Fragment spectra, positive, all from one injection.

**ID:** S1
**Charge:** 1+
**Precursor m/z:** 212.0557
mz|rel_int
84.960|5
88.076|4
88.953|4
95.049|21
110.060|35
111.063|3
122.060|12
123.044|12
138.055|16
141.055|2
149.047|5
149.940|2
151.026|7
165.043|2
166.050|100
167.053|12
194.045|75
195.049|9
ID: Likely DIMBOA, COc1ccc2c(c1)OC(O)C(=O)N2O (C9H9NO5, [M+H]+). Likely class: Benzoxazines. Estimated probability 0.79. Observed at 2.4 min.
Chance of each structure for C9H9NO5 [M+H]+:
DIMBOA, COc1ccc2c(c1)OC(O)C(=O)N2O 0.79
none of these 0.21

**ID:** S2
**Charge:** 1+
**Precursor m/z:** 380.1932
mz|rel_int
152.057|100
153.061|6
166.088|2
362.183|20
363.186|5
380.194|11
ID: Peaks explained: 362.183 C17H24N5O4+, 152.057 C5H6N5O+. Ion formula probably C17H26N5O5+. Estimated probability 0.79. Observed at 2.4 min.

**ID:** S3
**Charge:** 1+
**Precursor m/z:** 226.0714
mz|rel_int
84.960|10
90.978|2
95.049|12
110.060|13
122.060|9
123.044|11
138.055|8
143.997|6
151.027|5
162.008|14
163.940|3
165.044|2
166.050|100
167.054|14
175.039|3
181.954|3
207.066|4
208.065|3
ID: Tentatively HDMBOA, COc1ccc2c(c1)OC(O)C(=O)N2OC (C10H11NO5, [M+H]+). Estimated probability 0.64. Observed at 2.4 min.
Chance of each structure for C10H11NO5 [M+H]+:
HDMBOA, COc1ccc2c(c1)OC(O)C(=O)N2OC 0.64
4-hydroxy-2,7-dimethoxy-1,4-benzoxazin-3-one, COc1ccc2c(c1)OC(OC)C(=O)N2O 0.04
COC(=O)C(=O)Nc1cc(OC)ccc1O (in silico) 0.03
none of these 0.29

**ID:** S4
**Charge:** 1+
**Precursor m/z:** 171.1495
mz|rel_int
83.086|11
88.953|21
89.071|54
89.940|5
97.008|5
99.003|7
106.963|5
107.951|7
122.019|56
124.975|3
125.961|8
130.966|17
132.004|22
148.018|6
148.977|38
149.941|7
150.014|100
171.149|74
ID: Ion formula probably C9H19N2O+. This ion alone may not settle the call. Much of the strong signal is not assigned to this ion. Observed at 2.5 min.

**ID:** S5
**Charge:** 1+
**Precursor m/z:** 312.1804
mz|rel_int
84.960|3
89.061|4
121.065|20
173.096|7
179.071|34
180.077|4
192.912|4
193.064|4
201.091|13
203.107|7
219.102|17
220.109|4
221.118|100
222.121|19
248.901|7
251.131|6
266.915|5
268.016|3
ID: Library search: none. Candidate ion formulas, none certain: C16H26NO5+, score 0.60. Assuming C16H26NO5+: main product ions: 221.118 C13H17O3+, 179.071 C10H11O3+. Mass differences fit C3H9NO2 to 221.118. Observed at 2.5 min.

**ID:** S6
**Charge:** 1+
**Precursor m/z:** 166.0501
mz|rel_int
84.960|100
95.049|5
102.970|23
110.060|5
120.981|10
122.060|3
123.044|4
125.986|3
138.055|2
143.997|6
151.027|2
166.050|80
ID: Ion formula C8H8NO3+; adduct and structure open. May be an in-source fragment. Much of the strong signal is not assigned to this ion. Observed at 2.5 min.

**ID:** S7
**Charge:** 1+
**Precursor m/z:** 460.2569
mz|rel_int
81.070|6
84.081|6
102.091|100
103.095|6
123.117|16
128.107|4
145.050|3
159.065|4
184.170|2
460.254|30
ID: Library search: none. Candidate ion formulas, none certain: C22H38NO9+, score 0.10. Fragments with one fitting formula: 123.117 C9H15+, 84.081 C5H10N+, 81.070 C6H9+. Observed at 2.5 min.

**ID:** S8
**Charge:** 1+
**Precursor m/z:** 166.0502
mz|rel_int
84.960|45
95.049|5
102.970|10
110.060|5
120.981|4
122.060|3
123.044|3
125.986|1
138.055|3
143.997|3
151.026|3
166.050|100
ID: Likely calcium adduct ion: CaC2H12N3O3+. Estimated probability 0.59. Observed at 2.7 min.

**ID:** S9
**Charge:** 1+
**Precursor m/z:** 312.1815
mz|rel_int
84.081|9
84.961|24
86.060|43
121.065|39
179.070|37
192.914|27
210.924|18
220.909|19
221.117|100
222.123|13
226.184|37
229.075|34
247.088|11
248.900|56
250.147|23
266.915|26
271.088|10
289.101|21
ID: Ion formula probably C16H26NO5+. Much of the strong signal is not assigned to this ion. Observed at 2.7 min.

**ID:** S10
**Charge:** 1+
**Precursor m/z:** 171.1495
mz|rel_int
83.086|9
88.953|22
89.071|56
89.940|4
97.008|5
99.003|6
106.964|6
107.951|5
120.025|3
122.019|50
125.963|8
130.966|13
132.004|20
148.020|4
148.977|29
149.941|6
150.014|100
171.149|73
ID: Ion formula probably C9H19N2O+. May be an in-source fragment. Much of the strong signal is not assigned to this ion. Observed at 2.7 min.

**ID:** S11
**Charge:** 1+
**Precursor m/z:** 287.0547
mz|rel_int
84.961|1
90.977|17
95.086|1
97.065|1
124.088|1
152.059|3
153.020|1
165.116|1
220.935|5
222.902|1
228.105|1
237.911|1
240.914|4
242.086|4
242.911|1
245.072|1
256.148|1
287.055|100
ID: Likely inorganic or metal-containing ion. Estimated probability 0.80. Observed at 2.8 min.

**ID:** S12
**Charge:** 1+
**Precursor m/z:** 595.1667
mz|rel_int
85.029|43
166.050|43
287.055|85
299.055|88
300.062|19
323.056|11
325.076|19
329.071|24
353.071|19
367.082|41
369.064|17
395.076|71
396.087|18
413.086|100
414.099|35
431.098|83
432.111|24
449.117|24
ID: Ion formula C27H31O15+; adduct and structure open. Likely class: Flavonoids. A better scan would help confirm this. Estimated probability 0.91. Observed at 2.8 min.

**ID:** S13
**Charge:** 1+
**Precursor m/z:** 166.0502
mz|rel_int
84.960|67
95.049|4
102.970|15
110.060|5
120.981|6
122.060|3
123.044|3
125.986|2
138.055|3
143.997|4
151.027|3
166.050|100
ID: Likely calcium adduct ion: CaC2H12N3O3+. Estimated probability 0.59. Observed at 2.8 min.

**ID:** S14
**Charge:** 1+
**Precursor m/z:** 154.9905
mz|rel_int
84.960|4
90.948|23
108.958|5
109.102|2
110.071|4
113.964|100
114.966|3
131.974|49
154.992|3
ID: Likely inorganic or metal-containing ion. Estimated probability 0.80. Observed at 2.8 min.

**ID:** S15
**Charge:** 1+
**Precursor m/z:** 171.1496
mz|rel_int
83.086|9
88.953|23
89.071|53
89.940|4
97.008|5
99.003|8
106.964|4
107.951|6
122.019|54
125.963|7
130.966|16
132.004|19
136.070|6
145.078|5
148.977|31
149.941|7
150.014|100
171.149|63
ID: Ion formula probably C9H19N2O+. This spectrum alone may not be enough to confirm it. Much of the strong signal is not assigned to this ion. Observed at 2.8 min.

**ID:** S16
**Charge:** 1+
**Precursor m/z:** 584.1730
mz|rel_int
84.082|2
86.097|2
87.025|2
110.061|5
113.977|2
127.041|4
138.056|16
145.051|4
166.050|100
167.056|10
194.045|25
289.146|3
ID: Ion formula probably C24H30N3O14+. Estimated probability 0.50. Observed at 2.8 min.

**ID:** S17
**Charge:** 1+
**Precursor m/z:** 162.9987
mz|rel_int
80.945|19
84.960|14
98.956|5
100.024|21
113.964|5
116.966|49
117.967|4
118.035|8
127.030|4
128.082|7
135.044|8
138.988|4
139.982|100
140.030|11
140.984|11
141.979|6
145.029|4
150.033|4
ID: Likely inorganic or metal-containing ion. Estimated probability 0.80. Observed at 2.8 min.

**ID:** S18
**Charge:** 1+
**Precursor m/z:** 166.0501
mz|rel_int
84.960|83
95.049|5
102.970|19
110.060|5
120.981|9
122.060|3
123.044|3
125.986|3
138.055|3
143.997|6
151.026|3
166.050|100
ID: Likely calcium adduct ion: CaC2H12N3O3+. Estimated probability 0.59. Observed at 2.9 min.

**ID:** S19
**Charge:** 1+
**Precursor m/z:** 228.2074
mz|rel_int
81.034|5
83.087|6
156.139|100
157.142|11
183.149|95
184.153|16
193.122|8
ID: Ion formula probably C12H26N3O+. A better scan would help confirm this. Estimated probability 0.84. Observed at 2.9 min.

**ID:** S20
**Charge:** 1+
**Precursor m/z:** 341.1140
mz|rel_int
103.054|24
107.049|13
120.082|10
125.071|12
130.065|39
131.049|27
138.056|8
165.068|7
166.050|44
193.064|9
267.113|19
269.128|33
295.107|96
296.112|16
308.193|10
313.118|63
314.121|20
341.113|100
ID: Ion formula probably C18H17N2O5+. Estimated probability 0.56. Observed at 2.9 min.

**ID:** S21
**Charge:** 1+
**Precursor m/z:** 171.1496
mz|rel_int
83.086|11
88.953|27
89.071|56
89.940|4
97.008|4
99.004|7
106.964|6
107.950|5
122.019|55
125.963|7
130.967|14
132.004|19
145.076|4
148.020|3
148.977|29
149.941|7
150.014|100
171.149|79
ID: Ion formula probably C9H19N2O+. This spectrum alone may not be enough to confirm it. Much of the strong signal is not assigned to this ion. Observed at 2.9 min.

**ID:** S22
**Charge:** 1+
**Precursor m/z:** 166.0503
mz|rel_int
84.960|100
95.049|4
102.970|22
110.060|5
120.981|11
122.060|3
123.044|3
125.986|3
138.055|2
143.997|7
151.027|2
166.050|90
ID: Likely calcium adduct ion: CaC2H12N3O3+. Estimated probability 0.59. Observed at 3.0 min.

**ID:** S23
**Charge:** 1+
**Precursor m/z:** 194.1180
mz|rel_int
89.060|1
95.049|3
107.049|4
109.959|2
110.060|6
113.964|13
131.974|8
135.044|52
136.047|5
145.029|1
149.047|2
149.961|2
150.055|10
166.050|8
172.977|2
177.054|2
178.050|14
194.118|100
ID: Fragment formulas: 150.055 C8H8NO2+, 135.044 C8H7O2+. C11H16NO2+; most likely C11H15NO2 as [M+H]+. No structure assigned. Estimated probability 0.73. Observed at 3.0 min.

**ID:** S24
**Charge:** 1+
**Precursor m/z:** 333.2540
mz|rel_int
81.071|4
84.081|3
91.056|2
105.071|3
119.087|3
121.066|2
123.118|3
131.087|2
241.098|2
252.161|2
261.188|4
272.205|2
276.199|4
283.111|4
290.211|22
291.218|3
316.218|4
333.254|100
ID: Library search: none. Candidate ion formulas, none certain: C20H33N2O2+, score 0.26. Fragments with one fitting formula: 121.066 C8H9O+, 84.081 C5H10N+, 81.071 C6H9+. Observed at 3.0 min.

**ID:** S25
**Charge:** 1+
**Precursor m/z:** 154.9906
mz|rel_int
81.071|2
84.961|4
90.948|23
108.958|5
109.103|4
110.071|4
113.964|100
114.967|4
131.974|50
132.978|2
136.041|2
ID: Likely inorganic or metal-containing ion. Estimated probability 0.80. Observed at 3.0 min.

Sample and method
Source: Zea mays
Instrument: Q-Exactive
Preparation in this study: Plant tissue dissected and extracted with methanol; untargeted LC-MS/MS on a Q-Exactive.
Extract: methanol
Treatment: untreated control
Material: corn plant tissue
Data set: Corn-Bacillus Interaction V
